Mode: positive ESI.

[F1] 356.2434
237.112:1.00 209.117:0.73[C12H17O3+] 311.186:0.52[C17H27O5+ (loss of C2H7N)] 255.123:0.32[C13H19O5+] 293.175:0.23[C17H25O4+ (loss of C2H9NO)] 153.055:0.04
181.050:0.03
ID: Ion C19H34NO5+, likely [M+NH4]+ of C19H30O5; structure open. (p = 0.87). RT 549 s.

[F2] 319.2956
242.212:1.00[C14H28NO2+ (loss of C3H11NO)] 113.060:0.24[C6H9O2+] 210.185:0.17 114.063:0.15 255.243:0.08[C15H31N2O+ (loss of C2H8O2)] 175.148:0.04
95.086:0.03 225.185:0.03 109.101:0.03
ID: Tentative composition C17H39N2O3+. Another ion of the same compound would help confirm this. (p = 0.75). RT 552 s.

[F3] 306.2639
145.122:1.00[C8H17O2+] 243.215:0.22 183.174:0.18 289.237:0.10[C16H33O4+ (loss of NH3)] 99.080:0.09[C6H11O+] 95.086:0.05[C7H11+]
109.101:0.04[C8H13+] 242.212:0.04 211.189:0.04 81.070:0.02
ID: Tentative composition C16H36NO4+. (p = 0.78). RT 552 s.

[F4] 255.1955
237.185:1.00[C15H25O2+ (loss of H2O)] 98.984:0.84 201.164:0.48[C15H21+ (loss of 3 H2O)] 214.126:0.40 121.101:0.33[C9H13+] 95.086:0.32[C7H11+]
102.001:0.30 109.101:0.29[C8H13+] 161.133:0.29[C12H17+ (loss of C3H10O3)] 191.179:0.28[C14H23+ (loss of CH2O2 + H2O)] 219.174:0.26[C15H23O+ (loss of 2 H2O)] 81.070:0.23[C6H9+]
255.198:0.16[precursor] 145.101:0.14 107.086:0.14[C8H11+] 159.117:0.14[C12H15+ (loss of C3H12O3)] 93.070:0.14[C7H9+] 105.070:0.13[C8H9+]
ID: Ion C15H27O3+, likely [M+H]+ of C15H26O3; structure open. (p = 0.87). RT 554 s.

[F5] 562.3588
251.128:1.00[C14H19O4+] 233.117:0.83[C14H17O3+] 239.149:0.66[C10H23O6+] 89.060:0.25[C4H9O2+] 133.086:0.21 191.107:0.19[C12H15O2+]
87.044:0.11[C4H7O2+] 131.070:0.05[C6H11O3+] 177.112:0.05[C8H17O4+] 175.096:0.03 151.097:0.03
ID: Tentative composition C28H52NO10+. (p = 0.68). RT 555 s.

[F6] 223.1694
223.169:1.00[precursor] 165.128:0.63[C11H17O+ (loss of C3H6O)] 149.023:0.47 205.159:0.40[C14H21O+ (loss of H2O)] 147.117:0.33[C11H15+ (loss of C3H8O2)] 121.101:0.27[C9H13+]
95.086:0.27[C7H11+] 163.148:0.26[C12H19+ (loss of C2H4O2)] 107.086:0.25[C8H11+] 81.070:0.24[C6H9+] 123.081:0.22[C8H11O+] 137.096:0.22[C9H13O+ (loss of C5H10O)]
109.101:0.20[C8H13+] 177.164:0.19[C13H21+ (loss of CH2O2)] 145.101:0.18[C11H13+ (loss of C3H10O2)] 93.070:0.16[C7H9+] 187.148:0.15[C14H19+ (loss of 2 H2O)] 119.086:0.14[C9H11+]
ID: Ion C14H23O2+, likely [M+H]+ of C14H22O2; structure open. (p = 0.73). RT 555 s.

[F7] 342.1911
163.076:1.00[C10H11O2+] 100.076:0.40 219.115:0.22 87.044:0.19[C4H7O2+] 105.034:0.19[C7H5O+] 239.128:0.17[C13H19O4+]
140.995:0.13 307.190:0.12 307.227:0.10 95.086:0.10[C7H11+] 167.010:0.10 117.091:0.10[C6H13O2+]
289.216:0.10 109.101:0.09[C8H13+] 297.077:0.09 214.145:0.08[C11H20NO3+] 155.107:0.07[C9H15O2+] 81.070:0.06[C6H9+]
ID: The ion is C17H28NO6+. This scan alone may not settle the call. (p = 0.91). RT 555 s.

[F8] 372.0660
98.984:1.00 174.992:0.34 251.000:0.24 85.065:0.09[C5H9O+] 95.086:0.08[C7H11+] 327.008:0.08[C9H19Cl3O4P+ (loss of C2H7N)]
109.101:0.04[C8H13+] 95.049:0.04[C6H7O+] 107.085:0.04[C8H11+] 149.096:0.04[C10H13O+] 123.080:0.04[C8H11O+] 205.122:0.04
251.165:0.04 81.070:0.04 129.091:0.04 133.101:0.04 119.085:0.04 228.195:0.04
ID: Tentative composition C11H26Cl3NO4P+. (p = 0.54). RT 556 s.

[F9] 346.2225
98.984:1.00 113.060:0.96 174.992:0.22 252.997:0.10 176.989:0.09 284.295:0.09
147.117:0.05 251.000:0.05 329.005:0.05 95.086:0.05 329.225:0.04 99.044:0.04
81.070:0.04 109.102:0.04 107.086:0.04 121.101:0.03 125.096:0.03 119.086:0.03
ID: Tentative composition C17H32NO6+. Another ion of the same compound would help confirm this. RT 558 s.

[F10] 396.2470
353.192:1.00[C21H27N3S+•] 396.247:0.94[precursor] 297.130:0.53[C17H19N3S+•] 254.075:0.50[C14H12N3S+] 354.200:0.34[C21H28N3S+ (loss of C3H6)] 185.154:0.33
101.060:0.19 310.137:0.10[C18H20N3S+ (loss of C6H14)] 87.043:0.06 234.149:0.05 163.033:0.05[C8H7N2S+] 241.067:0.05
298.136:0.04 131.070:0.03 206.088:0.03 183.066:0.03 89.060:0.03 290.212:0.03
ID: Tentative composition C24H34N3S+. (p = 0.65). RT 560 s.

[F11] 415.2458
199.073:1.00[C6H16O5P+] 125.000:0.47[C2H6O4P+] 299.162:0.34[C12H28O6P+] 143.011:0.32[C2H8O5P+] 101.096:0.30[C6H13O+] 370.178:0.27
83.086:0.26[C6H11+] 415.252:0.23 98.984:0.22[H4O4P+] 243.099:0.21[C8H20O6P+] 225.089:0.18[C8H18O5P+] 126.091:0.17
315.157:0.12[C12H28O7P+] 89.060:0.09[C4H9O2+] 98.096:0.09 330.262:0.08 215.068:0.08[C6H16O6P+] 167.070:0.07[C9H11O3+]
ID: Likely bis(2-butoxyethyl) 2-(3-hydroxybutoxy)ethyl phosphate, CCCCOCCOP(=O)(OCCOCCCC)OCCOCCC(C)O or a close isomer (C18H39O8P, [M+H]+). Likely class: Organic phosphoric acids and derivatives. (p = 0.86). RT 561 s.
Chance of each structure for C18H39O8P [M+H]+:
bis(2-butoxyethyl) 2-(3-hydroxybutoxy)ethyl phosphate, CCCCOCCOP(=O)(OCCOCCCC)OCCOCCC(C)O: 0.11
bis(2-butoxyethyl) 2-(4-hydroxybutoxy)ethyl phosphate, CCCCOCCOP(=O)(OCCOCCCC)OCCOCCCCO: 0.10
bis(2-butoxyethyl) 2-(2-hydroxybutoxy)ethyl phosphate, CCCCOCCOP(=O)(OCCOCCCC)OCCOCC(O)CC (in silico): 0.05
bis(2-butoxyethyl) 2-(1-hydroxybutoxy)ethyl phosphate, CCCCOCCOP(=O)(OCCOCCCC)OCCOC(O)CCC: 0.03
not listed: 0.71

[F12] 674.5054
117.091:1.00[C6H13O2+] 175.133:0.41[C9H19O3+] 233.175:0.15[C12H25O4+] 115.075:0.14[C6H11O2+] 99.080:0.04[C6H11O+] 101.096:0.04[C6H13O+]
291.217:0.03 97.065:0.02 87.044:0.02
ID: [M+NH4]+ of C33H68O12, probably PPG (11), CC(O)COC(C)COC(C)COC(C)COC(C)COC(C)COC(C)COC(C)COC(C)COC(C)COC(C)CO. Likely class: Organooxygen compounds. (p = 0.71). RT 564 s.
Chance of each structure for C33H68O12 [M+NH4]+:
PPG (11), CC(O)COC(C)COC(C)COC(C)COC(C)COC(C)COC(C)COC(C)COC(C)COC(C)COC(C)CO: 0.71
not listed: 0.29

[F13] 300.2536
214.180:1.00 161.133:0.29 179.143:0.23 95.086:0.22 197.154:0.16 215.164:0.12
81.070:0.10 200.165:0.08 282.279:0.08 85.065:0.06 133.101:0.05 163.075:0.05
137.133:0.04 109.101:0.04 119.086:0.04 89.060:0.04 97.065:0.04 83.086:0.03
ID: Candidate ion formulas, none certain: C17H34NO3+ 0.80. The first would be C17H33NO3 as [M+H]+. If C17H34NO3+: main product ions: 215.164 C12H23O3+, 214.180 C12H24NO2+, 200.165 C11H22NO2+, 197.154 C12H21O2+, 161.133 C12H17+, 137.133 C10H17+, 119.086 C9H11+, 109.101 C8H13+, 95.086 C7H11+, 85.065 C5H9O+, 81.070 C6H9+. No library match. RT 565 s.

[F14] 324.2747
89.060:1.00[C4H9O2+ from *CCOCCO] 195.123:0.53[C8H19O5+ from *OCCOCCOCCOCCO] 133.086:0.42 307.248:0.37[C16H35O5+ (loss of NH3)] 177.112:0.10[C8H17O4+ from *CCOCCOCCOCCO] 151.097:0.06[C6H15O4+ from *OCCOCCOCCO]
243.102:0.06 107.070:0.05[C4H11O3+ from *OCCOCCO] 201.185:0.04 324.271:0.03 113.096:0.03 95.086:0.03
105.034:0.03
ID: [M+NH4]+ of C16H34O5, probably CCCCCCCCOCCOCCOCCOCCO. Likely class: Organooxygen compounds. (p = 0.72). RT 565 s.
Chance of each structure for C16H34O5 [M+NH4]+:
CCCCCCCCOCCOCCOCCOCCO: 0.72
not listed: 0.28

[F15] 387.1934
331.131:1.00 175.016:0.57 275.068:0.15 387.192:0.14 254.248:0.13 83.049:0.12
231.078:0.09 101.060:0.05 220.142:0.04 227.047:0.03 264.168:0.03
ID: Ion C21H27N2O5+, likely [M+H]+ of C21H26N2O5; structure open. RT 566 s.

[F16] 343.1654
132.045:1.00[C8H6NO+] 297.124:0.27[C17H17N2O3+ (loss of C2H6O)] 251.082:0.25 240.232:0.22 245.154:0.10[C16H21O2+ (loss of C3H2N2O2)] 95.086:0.09[C7H11+]
81.070:0.08[C6H9+] 178.086:0.08[C10H12NO2+] 103.075:0.07[C5H11O2+] 215.143:0.07[C15H19O+] 325.214:0.07 150.055:0.06[C8H8NO2+]
109.101:0.06[C8H13+] 115.039:0.06[C5H7O3+] 123.081:0.06[C8H11O+] 133.101:0.05 121.101:0.05[C9H13+] 135.081:0.05[C9H11O+]
ID: Tentatively CCOC(=O)Nc1ccccc1Cc1ccccc1NC(=O)OCC or a related isomer (C19H22N2O4, [M+H]+). Likely class: Benzene and substituted derivatives. (p = 0.50). RT 568 s.
Chance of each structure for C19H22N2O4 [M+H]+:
CCOC(=O)Nc1ccccc1Cc1ccccc1NC(=O)OCC: 0.17
CCOC(=O)Nc1ccc(Cc2ccc(NC(=O)OCC)cc2)cc1: 0.09
not listed: 0.74

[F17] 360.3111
135.117:1.00[C10H15+] 315.136:0.51 191.180:0.47[C14H23+] 201.031:0.46 95.086:0.27[C7H11+] 107.086:0.24[C8H11+]
109.101:0.23[C8H13+] 121.101:0.20[C9H13+] 153.128:0.18[C10H17O+] 83.086:0.16[C6H11+] 149.133:0.14[C11H17+] 93.070:0.10[C7H9+]
360.312:0.08[precursor] 97.065:0.08[C6H9O+] 271.109:0.07 209.190:0.06 125.096:0.06[C8H13O+] 119.086:0.06[C9H11+]
ID: Tentative composition C20H42NO4+. (p = 0.58). RT 570 s.
Chance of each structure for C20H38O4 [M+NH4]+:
3-hexanoyloxytetradecanoic acid, CCCCCCCCCCCC(CC(=O)O)OC(=O)CCCCC: 0.06
8-hexanoyloxytetradecanoic acid, CCCCCCC(CCCCCCC(=O)O)OC(=O)CCCCC: 0.04
not listed: 0.90

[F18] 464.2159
331.114:1.00[C20H17N3S+•] 330.106:0.98[C20H16N3S+] 421.161:0.64[C27H23N3S+•] 373.161:0.62[C23H23N3S+•] 464.216:0.54[precursor] 422.169:0.26[C27H24N3S+ (loss of C3H6)]
240.059:0.20[C13H10N3S+] 239.064:0.09[C14H11N2S+] 201.031:0.05 227.064:0.03 91.054:0.03 89.060:0.02
226.055:0.02
ID: Ion C30H30N3S+, likely [M+H]+ of C30H29N3S; structure open. (p = 0.78). RT 570 s.

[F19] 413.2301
199.073:1.00[C6H16O5P+] 115.075:0.79[C6H11O2+] 299.162:0.58[C12H28O6P+] 101.096:0.20[C6H13O+] 83.086:0.20[C6H11+] 143.010:0.14[C2H8O5P+]
378.213:0.14 98.984:0.11[H4O4P+] 413.234:0.08[precursor] 89.060:0.07[C4H9O2+] 93.070:0.05[C7H9+] 133.101:0.05
270.279:0.04 97.101:0.04 288.290:0.04 133.086:0.04 125.000:0.03 125.096:0.03
ID: Ion C18H38O8P+, likely [M+H]+ of C18H37O8P; structure open. Likely class: Organic phosphoric acids and derivatives. (p = 0.84). RT 573 s.

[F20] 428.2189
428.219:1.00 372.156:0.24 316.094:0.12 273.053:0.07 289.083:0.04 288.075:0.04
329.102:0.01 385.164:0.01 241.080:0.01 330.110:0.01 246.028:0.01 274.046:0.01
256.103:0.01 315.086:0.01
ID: Mass differences fit C4H8 to 372.156. Candidate ion formulas, none certain: C24H34N3S2+ 0.56. The first would be C24H33N3S2 as [M+H]+. If C24H34N3S2+: main product ions: 372.156 C20H26N3S2+, 316.094 C16H18N3S2+, 289.083 C15H17N2S2+. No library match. RT 573 s.

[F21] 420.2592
197.081:1.00[C10H13O4+] 169.086:0.54[C9H13O3+] 195.123:0.50[C8H19O5+] 135.117:0.44[C10H15+] 89.060:0.30[C4H9O2+] 253.144:0.26
133.086:0.22 95.086:0.16[C7H11+] 297.170:0.15 151.097:0.13[C6H15O4+] 107.086:0.12[C8H11+] 191.179:0.12[C14H23+]
121.101:0.11[C9H13+] 109.101:0.11[C8H13+] 153.127:0.08[C10H17O+] 93.070:0.06[C7H9+] 83.086:0.06[C6H11+] 207.138:0.05[C13H19O2+]
ID: Tentative composition C20H38NO8+. Another ion of the same compound would help confirm this. (p = 0.81). RT 576 s.

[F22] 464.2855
197.081:1.00[C10H13O4+] 169.086:0.56[C9H13O3+] 297.170:0.35 253.144:0.26[C14H21O4+] 89.060:0.11[C4H9O2+] 133.086:0.06
87.081:0.05[C5H11O+] 207.138:0.05[C13H19O2+] 195.123:0.05[C8H19O5+] 167.107:0.05[C10H15O2+] 115.075:0.04[C6H11O2+] 135.117:0.03
177.112:0.03 239.149:0.02 95.086:0.02 155.070:0.02 241.107:0.02
ID: Ion C22H42NO9+, likely [M+NH4]+ of C22H38O9; structure open. This scan alone may not settle the call. (p = 0.76). RT 576 s.
Chance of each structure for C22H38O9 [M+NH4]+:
COC(=O)CCCCCCCC(=O)OCC(O)COC(=O)CCCCCCCC(=O)O (in silico): 0.04
COC(=O)CCCCCCCC(=O)OC(CO)COC(=O)CCCCCCCC(=O)O (in silico): 0.03
COC(=O)CCCCCCCC(=O)OCC(CO)OC(=O)CCCCCCCC(=O)O (in silico): 0.03
not listed: 0.90

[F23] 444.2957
233.154:1.00[C15H21O2+] 277.180:0.28 233.131:0.11 239.149:0.04[C10H23O6+] 89.060:0.04[C4H9O2+] 133.086:0.03
427.270:0.02
ID: Ion C23H42NO7+, likely [M+NH4]+ of C23H38O7; structure open. This scan alone may not settle the call. (p = 0.92). RT 581 s.

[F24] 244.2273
227.201:1.00[C14H27O2+ (loss of NH3)] 244.227:0.93[precursor] 95.086:0.37[C7H11+] 226.217:0.28[C14H28NO+ (loss of H2O)] 109.101:0.24[C8H13+] 85.101:0.17[C6H13+]
81.070:0.12[C6H9+] 183.174:0.10[C12H23O+ (loss of C2H7NO)] 83.086:0.10[C6H11+] 123.117:0.06[C9H15+] 97.101:0.04[C7H13+] 173.133:0.03
226.184:0.03 209.153:0.03 90.091:0.02
ID: Tentatively N-lauroylethanolamine, CCCCCCCCCCCC(=O)NCCO or a related isomer (C14H29NO2, [M+H]+). Likely class: Organonitrogen compounds. (p = 0.52). RT 581 s.
Chance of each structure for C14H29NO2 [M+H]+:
N-lauroylethanolamine, CCCCCCCCCCCC(=O)NCCO: 0.52
N-(3-hydroxypropyl)undecanamide, CCCCCCCCCCC(=O)NCCCO: 0.11
2-aminoethyl dodecanoate, CCCCCCCCCCCC(=O)OCCN: 0.05
not listed: 0.32

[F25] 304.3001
304.300:1.00[precursor] 91.054:0.44[C7H7+] 212.237:0.26[C14H30N+ (loss of C7H8)]
ID: [M]+ of C21H38N: Benzododecinium, CCCCCCCCCCCC[N+](C)(C)Cc1ccccc1, or an isomer much like it. Likely class: Benzene and substituted derivatives. (p = 0.97). RT 582 s.
Chance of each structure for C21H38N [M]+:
Benzododecinium, CCCCCCCCCCCC[N+](C)(C)Cc1ccccc1: 0.97
not listed: 0.03

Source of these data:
Source given for the study: Ocean Environmental Samples
MS platform: Q Exactive
Method: Q Exactive LC-MS
Dataset: 220420 PlumesBlooms EnvMetabOrbi
